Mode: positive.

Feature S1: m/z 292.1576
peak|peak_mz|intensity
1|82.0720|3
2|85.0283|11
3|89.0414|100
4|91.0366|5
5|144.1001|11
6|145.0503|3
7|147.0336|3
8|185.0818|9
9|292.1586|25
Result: Best ion formula, uncertain: C13H26NO4S+. This scan alone may not settle the call. tR 2.5 min.

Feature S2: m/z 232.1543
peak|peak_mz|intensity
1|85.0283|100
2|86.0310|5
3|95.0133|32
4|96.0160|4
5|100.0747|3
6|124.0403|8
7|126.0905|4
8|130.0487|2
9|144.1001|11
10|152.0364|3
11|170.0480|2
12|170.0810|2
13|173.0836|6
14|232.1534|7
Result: The ion is C11H22NO4+. This scan alone may not settle the call. tR 0.6 min.

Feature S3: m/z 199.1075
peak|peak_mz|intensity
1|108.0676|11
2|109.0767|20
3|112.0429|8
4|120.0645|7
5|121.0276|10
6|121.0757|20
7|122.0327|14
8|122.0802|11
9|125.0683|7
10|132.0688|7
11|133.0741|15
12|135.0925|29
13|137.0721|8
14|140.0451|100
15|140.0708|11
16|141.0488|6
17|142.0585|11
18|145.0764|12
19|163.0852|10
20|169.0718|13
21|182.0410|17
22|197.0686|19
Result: The ion is C9H15N2O3+. This scan alone may not settle the call. Much of the strong signal is not assigned to this ion. tR 0.5 min.

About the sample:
Organism or sample type: Homo sapiens
Acquired on: maXis
Material: urine
Treatment: storage in freezer for 1 month
Dataset: Urine Storage Study 5.16.22
MassIVE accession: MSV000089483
